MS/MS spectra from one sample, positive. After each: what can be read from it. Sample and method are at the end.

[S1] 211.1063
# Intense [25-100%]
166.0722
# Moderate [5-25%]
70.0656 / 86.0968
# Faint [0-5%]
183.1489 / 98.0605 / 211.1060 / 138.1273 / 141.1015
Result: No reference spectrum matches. No formula scored well. By mass alone: 166.0722 C6H8N5O+, 86.0968 C5H12N+, 70.0656 C4H8N+. Often a marker: 86.0968 (leucine or isoleucine immonium), 70.0656 (proline immonium); isomers are possible. Eluted at 26 s.

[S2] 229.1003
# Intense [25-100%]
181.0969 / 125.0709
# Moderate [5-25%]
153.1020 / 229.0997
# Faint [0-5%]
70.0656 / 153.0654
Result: Tentatively cyclo(methionylpropyl), CSCCC1NC(=O)C2CCCN2C1=O or a related isomer (C10H16N2O2S, [M+H]+). Eluted at 38 s.
Chance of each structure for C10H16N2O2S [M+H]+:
- cyclo(methionylpropyl), CSCCC1NC(=O)C2CCCN2C1=O (0.60)
- something else (0.40)

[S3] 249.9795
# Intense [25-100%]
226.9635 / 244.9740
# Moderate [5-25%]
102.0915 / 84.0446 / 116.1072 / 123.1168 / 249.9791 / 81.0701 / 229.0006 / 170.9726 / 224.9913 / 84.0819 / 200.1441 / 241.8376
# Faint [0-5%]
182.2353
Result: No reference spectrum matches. No formula scored well. Eluted at 45 s.

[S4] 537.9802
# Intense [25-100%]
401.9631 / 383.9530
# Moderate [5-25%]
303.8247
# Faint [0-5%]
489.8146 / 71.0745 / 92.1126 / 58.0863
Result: Likely inorganic or metal-containing ion. Eluted at 48 s.

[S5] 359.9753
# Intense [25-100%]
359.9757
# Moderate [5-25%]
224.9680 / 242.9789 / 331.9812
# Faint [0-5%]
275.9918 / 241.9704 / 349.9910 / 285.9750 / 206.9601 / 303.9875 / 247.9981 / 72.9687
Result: Likely inorganic or metal-containing ion. Eluted at 53 s.

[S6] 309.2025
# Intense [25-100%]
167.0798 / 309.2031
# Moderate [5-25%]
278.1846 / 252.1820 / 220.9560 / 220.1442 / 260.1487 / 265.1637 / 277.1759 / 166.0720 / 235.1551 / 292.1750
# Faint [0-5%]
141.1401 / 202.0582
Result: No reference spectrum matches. Ranked ion formulas (unconfirmed): C14H25N6O2+, score 0.36. By mass alone: 166.0720 C6H8N5O+. Eluted at 55 s.

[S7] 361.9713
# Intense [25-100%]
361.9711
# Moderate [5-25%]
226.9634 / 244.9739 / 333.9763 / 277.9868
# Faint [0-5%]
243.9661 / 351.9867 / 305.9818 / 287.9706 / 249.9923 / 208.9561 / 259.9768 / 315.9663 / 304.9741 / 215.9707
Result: Likely inorganic or metal-containing ion. Eluted at 59 s.

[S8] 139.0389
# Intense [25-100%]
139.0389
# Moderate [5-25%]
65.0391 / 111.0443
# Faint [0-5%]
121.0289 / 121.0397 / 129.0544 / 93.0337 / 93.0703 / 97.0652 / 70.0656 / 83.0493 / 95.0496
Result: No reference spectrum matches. No formula scored well. Mass differences fit H2O to 121.0289, CO to 111.0443, CH2O2 to 93.0337, C2H2O3 to 65.0391. By mass alone: 111.0443 C6H7O2+, 93.0337 C6H5O+, 83.0493 C5H7O+. Eluted at 60 s.

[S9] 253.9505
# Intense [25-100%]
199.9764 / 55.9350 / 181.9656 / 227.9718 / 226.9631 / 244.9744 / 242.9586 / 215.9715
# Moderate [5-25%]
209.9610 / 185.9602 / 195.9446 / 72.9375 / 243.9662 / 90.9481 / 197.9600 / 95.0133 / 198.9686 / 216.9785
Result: Likely inorganic or metal-containing ion. Eluted at 75 s.

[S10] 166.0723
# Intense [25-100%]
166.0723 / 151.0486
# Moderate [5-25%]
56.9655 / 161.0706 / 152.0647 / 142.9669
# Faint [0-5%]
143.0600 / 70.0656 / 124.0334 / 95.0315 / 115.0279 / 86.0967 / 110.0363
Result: Ion formula probably C6H8N5O+. Eluted at 97 s.

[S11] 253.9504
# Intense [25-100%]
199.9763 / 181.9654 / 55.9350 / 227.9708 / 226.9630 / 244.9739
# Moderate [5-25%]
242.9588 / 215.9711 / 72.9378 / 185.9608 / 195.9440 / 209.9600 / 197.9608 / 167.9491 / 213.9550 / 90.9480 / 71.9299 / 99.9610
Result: Likely inorganic or metal-containing ion. Eluted at 107 s.

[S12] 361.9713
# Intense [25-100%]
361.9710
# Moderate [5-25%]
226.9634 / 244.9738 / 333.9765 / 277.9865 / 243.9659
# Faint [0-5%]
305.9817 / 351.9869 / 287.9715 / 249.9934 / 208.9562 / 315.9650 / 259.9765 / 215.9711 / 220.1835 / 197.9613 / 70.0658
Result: Likely inorganic or metal-containing ion. Eluted at 117 s.

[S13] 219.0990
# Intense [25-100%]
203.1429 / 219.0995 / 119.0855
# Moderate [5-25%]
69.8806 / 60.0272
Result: Ion formula C11H16NaO3+; adduct and structure open. This ion alone may not settle the call. Eluted at 129 s.

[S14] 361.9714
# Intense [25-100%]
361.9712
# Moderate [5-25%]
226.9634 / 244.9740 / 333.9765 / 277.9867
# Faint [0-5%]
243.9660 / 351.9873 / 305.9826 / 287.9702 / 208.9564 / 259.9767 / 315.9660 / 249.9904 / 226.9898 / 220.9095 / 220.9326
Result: Likely inorganic or metal-containing ion. Eluted at 139 s.

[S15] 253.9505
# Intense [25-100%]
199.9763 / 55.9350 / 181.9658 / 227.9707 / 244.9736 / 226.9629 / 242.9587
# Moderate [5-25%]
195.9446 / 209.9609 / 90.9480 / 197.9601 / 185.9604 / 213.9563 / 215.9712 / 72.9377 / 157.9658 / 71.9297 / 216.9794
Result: Likely inorganic or metal-containing ion. Eluted at 140 s.

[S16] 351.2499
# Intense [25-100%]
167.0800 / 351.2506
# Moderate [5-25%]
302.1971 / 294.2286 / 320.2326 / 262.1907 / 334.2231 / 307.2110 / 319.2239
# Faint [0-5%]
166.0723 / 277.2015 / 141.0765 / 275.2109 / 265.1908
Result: Ion formula probably C17H31N6O2+. Eluted at 148 s.

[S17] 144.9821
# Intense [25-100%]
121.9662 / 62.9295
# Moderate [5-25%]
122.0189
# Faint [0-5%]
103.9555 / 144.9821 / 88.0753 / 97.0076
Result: Likely inorganic or metal-containing ion. Eluted at 153 s.

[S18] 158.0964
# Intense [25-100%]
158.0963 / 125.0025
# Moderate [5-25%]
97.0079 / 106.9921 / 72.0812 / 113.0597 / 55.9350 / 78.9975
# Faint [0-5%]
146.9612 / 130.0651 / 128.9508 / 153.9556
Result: Ion formula probably C11H12N+. Possibly formed in the source. Eluted at 155 s.

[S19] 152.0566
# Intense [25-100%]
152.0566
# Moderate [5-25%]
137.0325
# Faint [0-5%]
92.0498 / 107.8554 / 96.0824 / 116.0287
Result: Ion formula C5H6N5O+; adduct and structure open. A better scan would help confirm this. Eluted at 155 s.

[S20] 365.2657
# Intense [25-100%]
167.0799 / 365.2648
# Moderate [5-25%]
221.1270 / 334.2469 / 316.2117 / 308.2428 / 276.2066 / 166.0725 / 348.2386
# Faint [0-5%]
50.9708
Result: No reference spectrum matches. Ranked ion formulas (unconfirmed): C18H33N6O2+, score 0.66. If right, neutral C18H32N6O2, [M+H]+. By mass alone: 166.0725 C6H8N5O+. Eluted at 169 s.

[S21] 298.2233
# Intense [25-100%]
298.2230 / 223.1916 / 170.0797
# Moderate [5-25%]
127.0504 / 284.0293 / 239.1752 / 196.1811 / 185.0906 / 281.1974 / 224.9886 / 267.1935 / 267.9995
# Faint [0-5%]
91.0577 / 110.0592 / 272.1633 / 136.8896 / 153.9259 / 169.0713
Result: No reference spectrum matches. No formula scored well. Mass differences fit NH3 to 281.1974, C2H5NO2 to 223.1916. By mass alone: 127.0504 C5H7N2O2+. Eluted at 170 s.

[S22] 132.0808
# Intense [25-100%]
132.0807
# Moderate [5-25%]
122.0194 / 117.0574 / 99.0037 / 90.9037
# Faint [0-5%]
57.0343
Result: Ion formula C9H10N+; adduct and structure open. Eluted at 187 s.

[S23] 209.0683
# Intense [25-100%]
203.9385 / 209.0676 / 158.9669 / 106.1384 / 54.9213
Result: Ion formula C11H10N2NaO+; adduct and structure open. This ion alone may not settle the call. Some main peaks are unassigned, so the spectrum may be mixed. Eluted at 188 s.

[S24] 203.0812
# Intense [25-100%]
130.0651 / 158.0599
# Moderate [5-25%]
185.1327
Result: Likely formula C11H10N2O2 ([M+H]+, ion C11H11N2O2+). Eluted at 189 s.

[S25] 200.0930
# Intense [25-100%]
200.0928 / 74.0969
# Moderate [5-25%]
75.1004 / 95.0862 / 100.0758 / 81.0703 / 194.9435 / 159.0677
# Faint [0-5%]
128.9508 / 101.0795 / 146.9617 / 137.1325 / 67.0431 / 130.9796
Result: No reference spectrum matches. No formula scored well. By mass alone: 100.0758 C5H10NO+, 81.0703 C6H9+, 74.0969 C4H12N+. Eluted at 190 s.

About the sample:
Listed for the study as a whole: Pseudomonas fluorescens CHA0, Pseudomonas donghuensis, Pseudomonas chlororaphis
MS platform: Q Exactive HF
Preparation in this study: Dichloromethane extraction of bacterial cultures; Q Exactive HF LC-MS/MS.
Sample: extract: dichloromethane
Title: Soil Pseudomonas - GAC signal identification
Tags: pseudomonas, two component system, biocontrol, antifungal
